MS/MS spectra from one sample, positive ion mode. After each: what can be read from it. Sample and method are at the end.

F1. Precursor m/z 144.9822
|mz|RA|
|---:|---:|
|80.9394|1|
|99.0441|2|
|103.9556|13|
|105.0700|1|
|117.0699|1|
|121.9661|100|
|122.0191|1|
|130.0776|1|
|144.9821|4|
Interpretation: Likely inorganic or metal-containing ion. This scan alone may not settle the call. Eluted at 2.3 min.

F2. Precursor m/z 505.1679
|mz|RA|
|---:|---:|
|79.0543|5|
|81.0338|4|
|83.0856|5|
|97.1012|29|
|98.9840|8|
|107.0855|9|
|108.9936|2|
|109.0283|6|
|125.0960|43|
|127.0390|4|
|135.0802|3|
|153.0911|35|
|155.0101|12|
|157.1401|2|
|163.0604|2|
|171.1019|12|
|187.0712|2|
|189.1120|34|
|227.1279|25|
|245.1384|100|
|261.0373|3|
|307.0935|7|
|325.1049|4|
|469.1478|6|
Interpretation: A weak lead: LPI 9:1;O2, C18H33O14P, [M+H]+. Eluted at 2.4 min.
Assigned peaks: 79.0543: C6H7+ | 83.0856: C6H11+ | 97.1012: C7H13+ | 98.9840: H4O4P+ | 107.0855: C8H11+ | 109.0283: C6H5O2+ | 153.0911: C9H13O2+ | 155.0101: C3H8O5P+ | 171.1019: C9H15O3+ | 189.1120: C9H17O4+ | 227.1279: C12H19O4+ | 245.1384: C12H21O5+ | 307.0935: C12H20O7P+ | 325.1049: C12H22O8P+ | 469.1478: C18H30O12P+

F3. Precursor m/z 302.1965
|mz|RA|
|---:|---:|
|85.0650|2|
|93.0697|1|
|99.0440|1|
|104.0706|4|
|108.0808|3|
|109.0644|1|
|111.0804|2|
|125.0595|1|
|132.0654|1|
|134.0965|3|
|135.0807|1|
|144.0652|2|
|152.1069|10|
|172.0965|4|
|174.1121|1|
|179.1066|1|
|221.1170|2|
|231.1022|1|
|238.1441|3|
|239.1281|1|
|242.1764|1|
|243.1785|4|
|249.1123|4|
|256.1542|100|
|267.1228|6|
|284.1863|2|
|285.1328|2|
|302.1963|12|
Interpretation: Ion formula probably C15H28NO5+. Eluted at 2.6 min.
Assigned peaks: 152.1069: C9H14NO+ | 172.0965: C8H14NO3+ | 256.1542: C13H22NO4+ | 302.1963: C15H28NO5+ (precursor)

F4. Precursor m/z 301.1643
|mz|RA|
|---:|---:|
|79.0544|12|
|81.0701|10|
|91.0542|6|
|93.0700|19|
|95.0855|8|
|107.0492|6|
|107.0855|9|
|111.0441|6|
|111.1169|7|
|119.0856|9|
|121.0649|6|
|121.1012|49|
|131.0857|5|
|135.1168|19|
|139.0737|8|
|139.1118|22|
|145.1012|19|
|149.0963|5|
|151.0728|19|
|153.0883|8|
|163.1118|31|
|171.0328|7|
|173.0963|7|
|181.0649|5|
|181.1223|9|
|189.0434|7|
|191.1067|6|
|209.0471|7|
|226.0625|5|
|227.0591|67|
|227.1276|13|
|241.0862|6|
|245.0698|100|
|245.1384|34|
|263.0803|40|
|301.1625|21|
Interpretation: Ion formula probably C15H25O6+. Another ion of the same compound would help confirm this. Eluted at 3.0 min.
Assigned peaks: 79.0544: C6H7+ | 81.0701: C6H9+ | 91.0542: C7H7+ | 93.0700: C7H9+ | 95.0855: C7H11+ | 107.0492: C7H7O+ | 107.0855: C8H11+ | 111.0441: C6H7O2+ | 111.1169: C8H15+ | 119.0856: C9H11+ | 121.0649: C8H9O+ | 121.1012: C9H13+ | 131.0857: C10H11+ | 135.1168: C10H15+ | 139.1118: C9H15O+ | 145.1012: C11H13+ | 149.0963: C10H13O+ | 163.1118: C11H15O+ | 173.0963: C12H13O+ | 181.1223: C11H17O2+ | 191.1067: C12H15O2+ | 227.1276: C12H19O4+ | 245.1384: C12H21O5+ | 301.1625: C15H25O6+ (precursor)

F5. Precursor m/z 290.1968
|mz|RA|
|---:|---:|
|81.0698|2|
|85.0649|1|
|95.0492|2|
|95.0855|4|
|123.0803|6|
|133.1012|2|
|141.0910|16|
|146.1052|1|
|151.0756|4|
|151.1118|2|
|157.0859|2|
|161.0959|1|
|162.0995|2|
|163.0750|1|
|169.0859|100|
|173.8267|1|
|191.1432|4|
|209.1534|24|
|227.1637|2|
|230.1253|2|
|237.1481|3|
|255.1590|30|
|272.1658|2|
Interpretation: C14H28NO5+; most likely C14H24O5 as [M+NH4]+. No structure assigned. Some main peaks are unassigned, so the spectrum may be mixed. Eluted at 3.4 min.

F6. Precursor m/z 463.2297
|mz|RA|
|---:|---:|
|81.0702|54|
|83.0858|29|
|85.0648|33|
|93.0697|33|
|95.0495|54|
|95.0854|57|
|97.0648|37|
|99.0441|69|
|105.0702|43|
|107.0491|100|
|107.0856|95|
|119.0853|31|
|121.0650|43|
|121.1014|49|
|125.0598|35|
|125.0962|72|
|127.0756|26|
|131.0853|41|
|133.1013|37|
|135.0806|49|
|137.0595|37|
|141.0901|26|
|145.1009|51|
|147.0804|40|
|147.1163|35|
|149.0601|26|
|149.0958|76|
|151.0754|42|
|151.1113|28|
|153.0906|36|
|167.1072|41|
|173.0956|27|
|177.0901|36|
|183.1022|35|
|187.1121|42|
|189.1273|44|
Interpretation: Low-mass fragments fit 167.1072 C10H15O2+, 147.1163 C11H15+, 145.1009 C11H13+, 133.1013 C10H13+, 131.0853 C10H11+, 127.0756 C7H11O2+, 125.0598 C7H9O2+, 121.1014 C9H13+, 121.0650 C8H9O+, 119.0853 C9H11+, 107.0856 C8H11+, 107.0491 C7H7O+, 105.0702 C8H9+, 99.0441 C5H7O2+, 97.0648 C6H9O+, 95.0854 C7H11+, 95.0495 C6H7O+, 93.0697 C7H9+, 85.0648 C5H9O+, 83.0858 C6H11+, 81.0702 C6H9+. Ranked ion formulas (unconfirmed): C20H35N2O10+, score 0.29. Eluted at 3.6 min.

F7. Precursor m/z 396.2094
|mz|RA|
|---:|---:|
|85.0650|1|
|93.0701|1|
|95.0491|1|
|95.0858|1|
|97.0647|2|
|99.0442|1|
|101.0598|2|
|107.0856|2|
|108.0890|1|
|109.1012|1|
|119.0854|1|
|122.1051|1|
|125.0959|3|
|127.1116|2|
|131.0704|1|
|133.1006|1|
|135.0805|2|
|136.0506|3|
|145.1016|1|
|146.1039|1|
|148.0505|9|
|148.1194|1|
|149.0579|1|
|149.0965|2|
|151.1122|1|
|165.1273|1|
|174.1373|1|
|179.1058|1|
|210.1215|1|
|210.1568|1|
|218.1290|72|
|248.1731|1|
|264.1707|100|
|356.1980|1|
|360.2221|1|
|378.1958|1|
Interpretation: Ranked ion formulas (unconfirmed): C23H27FN3O2+, score 0.29. Eluted at 3.7 min.

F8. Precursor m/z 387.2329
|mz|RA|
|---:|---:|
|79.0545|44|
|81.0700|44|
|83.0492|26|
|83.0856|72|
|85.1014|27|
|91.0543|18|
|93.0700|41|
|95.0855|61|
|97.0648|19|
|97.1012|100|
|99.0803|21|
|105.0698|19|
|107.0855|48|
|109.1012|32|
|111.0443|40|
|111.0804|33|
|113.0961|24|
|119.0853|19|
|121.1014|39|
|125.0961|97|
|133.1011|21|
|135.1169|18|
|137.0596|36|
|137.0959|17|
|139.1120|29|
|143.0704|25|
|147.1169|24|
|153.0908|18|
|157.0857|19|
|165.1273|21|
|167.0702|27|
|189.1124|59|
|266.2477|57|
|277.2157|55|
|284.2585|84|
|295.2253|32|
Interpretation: Low-mass fragments fit 165.1273 C11H17O+, 147.1169 C11H15+, 143.0704 C7H11O3+, 139.1120 C9H15O+, 135.1169 C10H15+, 133.1011 C10H13+, 121.1014 C9H13+, 119.0853 C9H11+, 113.0961 C7H13O+, 111.0804 C7H11O+, 111.0443 C6H7O2+, 109.1012 C8H13+, 107.0855 C8H11+, 105.0698 C8H9+, 99.0803 C6H11O+, 97.1012 C7H13+, 97.0648 C6H9O+, 95.0855 C7H11+, 93.0700 C7H9+, 91.0543 C7H7+, 85.1014 C6H13+, 83.0856 C6H11+, 83.0492 C5H7O+, 81.0700 C6H9+, 79.0545 C6H7+. Eluted at 4.2 min.

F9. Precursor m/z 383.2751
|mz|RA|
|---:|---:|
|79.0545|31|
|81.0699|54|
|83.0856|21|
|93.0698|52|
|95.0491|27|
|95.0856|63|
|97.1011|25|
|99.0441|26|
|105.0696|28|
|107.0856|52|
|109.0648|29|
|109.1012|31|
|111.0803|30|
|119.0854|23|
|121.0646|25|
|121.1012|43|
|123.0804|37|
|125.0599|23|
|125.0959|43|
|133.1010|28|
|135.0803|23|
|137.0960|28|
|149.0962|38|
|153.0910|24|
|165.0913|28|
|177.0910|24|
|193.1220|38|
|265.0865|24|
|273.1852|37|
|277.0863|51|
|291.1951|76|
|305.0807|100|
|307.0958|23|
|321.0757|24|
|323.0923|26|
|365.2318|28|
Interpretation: Low-mass fragments fit 149.0962 C10H13O+, 137.0960 C9H13O+, 133.1010 C10H13+, 125.0599 C7H9O2+, 123.0804 C8H11O+, 121.1012 C9H13+, 121.0646 C8H9O+, 119.0854 C9H11+, 111.0803 C7H11O+, 109.1012 C8H13+, 109.0648 C7H9O+, 107.0856 C8H11+, 105.0696 C8H9+, 99.0441 C5H7O2+, 97.1011 C7H13+, 95.0856 C7H11+, 95.0491 C6H7O+, 93.0698 C7H9+, 83.0856 C6H11+, 81.0699 C6H9+, 79.0545 C6H7+. Eluted at 4.2 min.

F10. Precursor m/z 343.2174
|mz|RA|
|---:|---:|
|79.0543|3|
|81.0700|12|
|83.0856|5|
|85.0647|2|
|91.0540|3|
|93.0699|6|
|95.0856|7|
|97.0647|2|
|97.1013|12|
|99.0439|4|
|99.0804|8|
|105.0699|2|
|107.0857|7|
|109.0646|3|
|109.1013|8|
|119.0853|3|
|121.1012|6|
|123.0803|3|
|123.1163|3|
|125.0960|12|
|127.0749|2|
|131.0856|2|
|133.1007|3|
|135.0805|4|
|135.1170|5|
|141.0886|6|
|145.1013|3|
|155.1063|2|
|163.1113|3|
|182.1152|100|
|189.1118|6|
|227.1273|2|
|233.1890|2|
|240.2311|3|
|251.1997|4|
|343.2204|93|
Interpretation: Low-mass fragments fit 121.1012 C9H13+, 109.1013 C8H13+, 107.0857 C8H11+, 99.0804 C6H11O+, 97.1013 C7H13+, 95.0856 C7H11+, 93.0699 C7H9+, 83.0856 C6H11+, 81.0700 C6H9+. Eluted at 4.6 min.

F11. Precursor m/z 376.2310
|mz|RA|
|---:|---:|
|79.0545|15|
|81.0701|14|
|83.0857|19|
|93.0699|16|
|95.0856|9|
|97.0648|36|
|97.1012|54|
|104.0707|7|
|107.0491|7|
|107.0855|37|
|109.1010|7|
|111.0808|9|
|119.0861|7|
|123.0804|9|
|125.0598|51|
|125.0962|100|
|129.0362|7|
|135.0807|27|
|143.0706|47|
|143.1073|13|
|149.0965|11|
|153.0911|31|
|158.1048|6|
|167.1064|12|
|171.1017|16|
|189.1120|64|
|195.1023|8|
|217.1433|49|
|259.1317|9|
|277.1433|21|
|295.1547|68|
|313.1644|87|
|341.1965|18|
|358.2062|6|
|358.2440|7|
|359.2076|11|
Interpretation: Low-mass fragments fit 171.1017 C9H15O3+, 149.0965 C10H13O+, 143.1073 C8H15O2+, 143.0706 C7H11O3+, 125.0598 C7H9O2+, 123.0804 C8H11O+, 119.0861 C9H11+, 111.0808 C7H11O+, 109.1010 C8H13+, 107.0855 C8H11+, 107.0491 C7H7O+, 104.0707 C4H10NO2+, 97.1012 C7H13+, 97.0648 C6H9O+, 95.0856 C7H11+, 93.0699 C7H9+, 83.0857 C6H11+, 81.0701 C6H9+, 79.0545 C6H7+. Eluted at 4.7 min.

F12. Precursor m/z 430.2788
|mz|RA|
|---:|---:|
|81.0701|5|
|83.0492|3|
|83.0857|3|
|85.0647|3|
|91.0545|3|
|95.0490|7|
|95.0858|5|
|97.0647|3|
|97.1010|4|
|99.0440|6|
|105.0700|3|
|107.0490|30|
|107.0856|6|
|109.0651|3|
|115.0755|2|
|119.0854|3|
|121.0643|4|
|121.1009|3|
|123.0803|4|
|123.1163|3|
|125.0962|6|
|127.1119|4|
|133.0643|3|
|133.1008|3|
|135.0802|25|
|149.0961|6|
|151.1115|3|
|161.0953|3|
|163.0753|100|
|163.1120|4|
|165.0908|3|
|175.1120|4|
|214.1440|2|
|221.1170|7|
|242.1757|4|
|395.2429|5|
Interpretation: Ion formula probably C20H41NNaO7+. Another ion of the same compound would help confirm this. Eluted at 4.8 min.
Assigned peaks: 81.0701: C6H9+ | 95.0490: C6H7O+ | 95.0858: C7H11+ | 99.0440: C5H7O2+ | 107.0490: C7H7O+ | 107.0856: C8H11+ | 149.0961: C10H13O+ | 163.0753: C10H11O2+ | 221.1170: C13H17O3+

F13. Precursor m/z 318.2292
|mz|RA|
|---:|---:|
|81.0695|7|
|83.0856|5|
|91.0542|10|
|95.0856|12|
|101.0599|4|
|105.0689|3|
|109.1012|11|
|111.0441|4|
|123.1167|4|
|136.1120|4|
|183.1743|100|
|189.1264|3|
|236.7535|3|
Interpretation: Low-mass fragments fit 109.1012 C8H13+, 95.0856 C7H11+, 91.0542 C7H7+, 81.0695 C6H9+. Eluted at 5.0 min.

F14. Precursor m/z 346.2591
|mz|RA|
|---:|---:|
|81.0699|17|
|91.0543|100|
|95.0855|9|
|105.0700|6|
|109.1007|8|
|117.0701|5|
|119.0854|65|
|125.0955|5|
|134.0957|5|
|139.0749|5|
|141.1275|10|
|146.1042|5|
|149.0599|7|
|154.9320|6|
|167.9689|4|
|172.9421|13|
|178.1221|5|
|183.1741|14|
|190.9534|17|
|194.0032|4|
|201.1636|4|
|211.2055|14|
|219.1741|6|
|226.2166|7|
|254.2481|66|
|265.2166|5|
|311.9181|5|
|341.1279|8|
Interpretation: Composition C18H36NO5+; not identified further. This scan alone may not settle the call. Eluted at 5.3 min.
Assigned peaks: 81.0699: C6H9+ | 91.0543: C7H7+ | 95.0855: C7H11+ | 105.0700: C8H9+ | 109.1007: C8H13+ | 117.0701: C9H9+ | 119.0854: C9H11+ | 139.0749: C8H11O2+ | 141.1275: C9H17O+ | 149.0599: C9H9O2+ | 178.1221: C11H16NO+ | 183.1741: C12H23O+ | 201.1636: C15H21+ | 211.2055: C14H27O+ | 219.1741: C15H23O+ | 226.2166: C14H28NO+ | 254.2481: C16H32NO+ | 265.2166: C17H29O2+

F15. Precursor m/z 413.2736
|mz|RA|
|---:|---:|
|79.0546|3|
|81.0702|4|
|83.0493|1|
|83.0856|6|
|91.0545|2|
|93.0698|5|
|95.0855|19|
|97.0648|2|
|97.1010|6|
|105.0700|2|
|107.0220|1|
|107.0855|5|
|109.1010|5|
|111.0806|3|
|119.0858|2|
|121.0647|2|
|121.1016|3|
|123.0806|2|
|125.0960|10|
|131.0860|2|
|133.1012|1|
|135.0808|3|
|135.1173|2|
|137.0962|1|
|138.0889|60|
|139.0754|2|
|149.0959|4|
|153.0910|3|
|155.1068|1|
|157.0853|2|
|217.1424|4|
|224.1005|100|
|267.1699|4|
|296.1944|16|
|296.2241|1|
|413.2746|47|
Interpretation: Low-mass fragments fit 109.1010 C8H13+, 107.0855 C8H11+, 97.1010 C7H13+, 95.0855 C7H11+, 83.0856 C6H11+. Eluted at 5.4 min.

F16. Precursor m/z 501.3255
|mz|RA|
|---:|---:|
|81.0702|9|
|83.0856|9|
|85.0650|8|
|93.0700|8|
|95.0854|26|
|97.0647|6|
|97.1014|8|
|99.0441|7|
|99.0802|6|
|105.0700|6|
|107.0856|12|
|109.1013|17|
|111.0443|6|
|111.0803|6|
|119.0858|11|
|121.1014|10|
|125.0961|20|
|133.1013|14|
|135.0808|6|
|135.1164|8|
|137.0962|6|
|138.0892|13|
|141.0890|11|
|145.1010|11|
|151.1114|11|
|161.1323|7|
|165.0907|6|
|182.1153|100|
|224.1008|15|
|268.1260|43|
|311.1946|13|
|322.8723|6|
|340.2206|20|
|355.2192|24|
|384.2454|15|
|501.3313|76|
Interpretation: Low-mass fragments fit 161.1323 C12H17+, 145.1010 C11H13+, 137.0962 C9H13O+, 135.1164 C10H15+, 133.1013 C10H13+, 121.1014 C9H13+, 119.0858 C9H11+, 111.0803 C7H11O+, 111.0443 C6H7O2+, 109.1013 C8H13+, 107.0856 C8H11+, 105.0700 C8H9+, 99.0441 C5H7O2+, 97.1014 C7H13+, 97.0647 C6H9O+, 95.0854 C7H11+, 93.0700 C7H9+, 85.0650 C5H9O+, 83.0856 C6H11+, 81.0702 C6H9+. Eluted at 5.5 min.

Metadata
Species named by the depositors: Homo sapiens
MS platform: Q Exactive
Study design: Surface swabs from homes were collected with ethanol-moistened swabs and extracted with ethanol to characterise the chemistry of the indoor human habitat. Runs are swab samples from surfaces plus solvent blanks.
Extract: ethanol
Material: surface swab
Setting: house
Study: Homechem LCMS data
MassIVE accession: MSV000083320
